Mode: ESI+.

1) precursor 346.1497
81.033 ... 10% "C5H5O+"
85.028 ... 100% "C4H5O2+"
97.028 ... 41% "C5H5O2+"
107.049 ... 100% "C7H7O+"
109.028 ... 11% "C6H5O2+"
127.038 ... 40% "C6H7O3+"
145.049 ... 24% "C6H9O4+"
149.060 ... 10% "C9H9O2+"
173.060 ... 11% "C11H9O2+"
174.059 ... 5%
249.267 ... 6%
305.746 ... 10%
Interpretation: [M+NH4]+ of C15H20O8; a weak lead is O=C(O)CCc1ccc(OC2OC(CO)C(O)C(O)C2O)cc1 or something close to it. Likely class: Organooxygen compounds. RT 6.3 min.
Candidates for C15H20O8 [M+NH4]+, with the chance of each: O=C(O)CCc1ccc(OC2OC(CO)C(O)C(O)C2O)cc1 0.57; COC(=O)Cc1ccc(OC2OC(CO)C(O)C(O)C2O)cc1 0.11; Dihydromelilotoside, O=C(O)CCc1ccccc1OC1OC(CO)C(O)C(O)C1O 0.04; not listed 0.28

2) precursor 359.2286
86.096 ... 100% "C5H12N+"
147.117 ... 7% "C11H15+"
187.149 ... 6%
199.180 ... 12% "C11H23N2O+"
247.128 ... 6% "C10H19N2O5+"
271.801 ... 5%
290.980 ... 5%
Interpretation: Tentative composition C16H31N4O5+. This spectrum alone may not be enough to confirm it. RT 6.3 min.

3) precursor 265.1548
117.033 ... 4%
120.080 ... 100% "C8H10N+"
145.028 ... 43% "C9H5O2+"
177.054 ... 54% "C10H9O3+ (loss of C4H12N2)"
Interpretation: [M+H]+ of C14H20N2O3; a weak lead is Phenylalanylvaline, CC(C)C(NC(=O)C(N)Cc1ccccc1)C(=O)O or something close to it. Likely class: Carboxylic acids and derivatives. RT 6.3 min.
Candidates for C14H20N2O3 [M+H]+, with the chance of each: Phenylalanylvaline, CC(C)C(NC(=O)C(N)Cc1ccccc1)C(=O)O 0.50; not listed 0.50

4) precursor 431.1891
145.028 ... 27% "C9H5O2+"
177.054 ... 100% "C10H9O3+"
203.053 ... 7% "C6H12NaO6+"
251.125 ... 19% "C12H20NaO4+"
269.135 ... 10% "C12H22NaO5+"
413.178 ... 11%
431.188 ... 16% "precursor"
Interpretation: Likely formula C18H32O10 ([M+Na]+, ion C18H32NaO10+). RT 6.4 min.

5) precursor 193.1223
106.808 ... 5%
107.048 ... 25% "C7H7O+ (loss of C5H10O)"
135.044 ... 100% "C8H7O2+ (loss of C4H10)"
173.511 ... 32%
Interpretation: Composition C12H17O2+; not identified further. RT 6.4 min.

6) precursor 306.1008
93.069 ... 28% "C7H9+"
97.065 ... 11% "C6H9O+"
121.064 ... 100% "C8H9O+"
132.010 ... 6% "C4H6NO2S+"
139.075 ... 29% "C8H11O2+"
149.059 ... 45% "C9H9O2+"
167.070 ... 10% "C9H11O3+"
219.173 ... 9%
257.967 ... 5%
Interpretation: Tentative composition C12H20NO6S+. RT 6.4 min.

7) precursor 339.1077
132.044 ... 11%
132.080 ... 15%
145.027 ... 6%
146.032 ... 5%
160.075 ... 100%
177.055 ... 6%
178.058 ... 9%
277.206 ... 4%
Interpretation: Tentative composition C16H19O8+. This spectrum alone may not be enough to confirm it. Some main peaks are unassigned, so the spectrum may be mixed. RT 6.4 min.

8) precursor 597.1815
121.028 ... 100% "C7H5O2+"
255.065 ... 4%
273.076 ... 11% "C15H13O5+"
Interpretation: Tentative composition C27H33O15+. RT 6.4 min.

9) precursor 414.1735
85.119 ... 2%
97.055 ... 3%
120.036 ... 3%
189.239 ... 3%
209.909 ... 2%
252.120 ... 36% "C11H19NNaO4+"
294.132 ... 4% "C15H20NO5+"
334.139 ... 2%
343.138 ... 7% "C16H23O8+ (loss of CH6NNaO)"
414.173 ... 100% "precursor"
Interpretation: Tentative composition C17H29NNaO9+. RT 6.5 min.

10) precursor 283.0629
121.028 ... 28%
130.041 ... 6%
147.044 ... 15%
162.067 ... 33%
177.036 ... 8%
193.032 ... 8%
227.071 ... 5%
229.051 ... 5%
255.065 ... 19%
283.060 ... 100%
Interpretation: Reads as calcium adduct ion (CaC13H16O3Na+). RT 6.6 min.

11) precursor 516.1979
108.080 ... 21% "C7H10N+"
130.065 ... 16% "C9H8N+"
150.055 ... 27% "C8H8NO2+"
152.070 ... 38% "C8H10NO2+"
159.091 ... 14% "C10H11N2+"
163.086 ... 28% "C9H11N2O+"
207.076 ... 26% "C10H11N2O3+"
225.087 ... 21% "C10H13N2O4+"
249.102 ... 33%
263.118 ... 37%
267.113 ... 13% "C16H15N2O2+"
275.118 ... 100% "C18H15N2O+"
281.129 ... 75%
292.145 ... 66% "C20H20O2+•"
293.129 ... 23%
310.156 ... 30% "C20H22O3+•"
314.124 ... 31%
343.151 ... 27% "C18H21N3O4+•"
387.141 ... 46% "C19H21N3O6+•"
429.167 ... 18%
443.182 ... 40%
455.182 ... 19%
Interpretation: Likely formula C25H29N3O9 ([M+H]+, ion C25H30N3O9+). RT 6.6 min.
Candidates for C25H29N3O9 [M+H]+, with the chance of each: Cc1ncc(COC2OC(CO)C(O)C(O)C2O)c(C2NC(C(=O)O)Cc3c2[nH]c2ccccc32)c1O (in silico) 0.21; not listed 0.79

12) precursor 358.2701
96.080 ... 7% "C6H10N+"
114.091 ... 55% "C6H12NO+ (piece *C(=O)CCCCCN)"
132.102 ... 10% "C6H14NO2+ (piece *NCCCCCC(=O)O)"
209.165 ... 19% "C12H21N2O+"
227.175 ... 33% "C12H23N2O2+ (piece *C(=O)CCCCCNC(=O)CCCCCN)"
228.159 ... 100% "C12H22NO3+ (piece *CCCCCC(=O)NCCCCCC(=O)O)"
245.186 ... 37% "C12H25N2O3+ (piece *NCCCCCC(=O)NCCCCCC(=O)O)"
322.249 ... 7% "C18H32N3O2+ (loss of 2 H2O)"
340.260 ... 19%
341.244 ... 21%
358.271 ... 16% "precursor"
Interpretation: Likely 6-[6-(6-aminohexanoylamino)hexanoylamino]hexanoic acid, NCCCCCC(=O)NCCCCCC(=O)NCCCCCC(=O)O (C18H35N3O4, [M+H]+). RT 6.7 min.
Candidates for C18H35N3O4 [M+H]+, with the chance of each: 6-[6-(6-aminohexanoylamino)hexanoylamino]hexanoic acid, NCCCCCC(=O)NCCCCCC(=O)NCCCCCC(=O)O 0.71; not listed 0.29

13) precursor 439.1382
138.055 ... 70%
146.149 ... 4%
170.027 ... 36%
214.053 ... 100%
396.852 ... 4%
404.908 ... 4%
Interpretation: Tentative formulas, best first: C16H27N2O10S+ (score 0.68, explains 80%). The first would be C16H26N2O10S as [M+H]+. If C16H27N2O10S+: peaks explained: 214.053 C9H12NO3S+, 170.027 C7H8NO2S+, 138.055 C7H8NO2+. RT 6.7 min.

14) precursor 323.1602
82.938 ... 4%
92.486 ... 4%
101.462 ... 4%
122.307 ... 4%
145.028 ... 37% "C9H5O2+"
173.512 ... 19%
177.054 ... 100% "C10H9O3+"
245.535 ... 4%
Interpretation: Likely formula C16H22N2O5 ([M+H]+, ion C16H23N2O5+). RT 6.7 min.
Candidates for C16H22N2O5 [M+H]+, with the chance of each: Feruloyl lysine, COc1cc(C=CC(=O)NCCCCC(N)C(=O)O)ccc1O (in silico) 0.07; COc1cc(C=CC(=O)NC(CCCCN)C(=O)O)ccc1O (in silico) 0.03; not listed 0.90

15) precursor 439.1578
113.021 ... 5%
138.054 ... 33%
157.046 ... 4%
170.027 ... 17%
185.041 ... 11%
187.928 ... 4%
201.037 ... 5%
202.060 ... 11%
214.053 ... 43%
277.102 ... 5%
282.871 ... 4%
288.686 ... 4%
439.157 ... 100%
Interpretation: Likely formula C19H28O10 ([M+Na]+, ion C19H28NaO10+). RT 6.7 min.

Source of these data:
MS platform: Orbitrap Fusion
Preparation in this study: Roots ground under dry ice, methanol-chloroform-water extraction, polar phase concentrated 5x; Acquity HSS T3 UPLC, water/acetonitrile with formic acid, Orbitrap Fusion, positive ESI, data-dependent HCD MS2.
Run type: pooled QC
Method: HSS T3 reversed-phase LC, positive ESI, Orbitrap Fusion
Project: Sorghum Root Metabolomics
Keywords: Sorghum, root, plant
Repository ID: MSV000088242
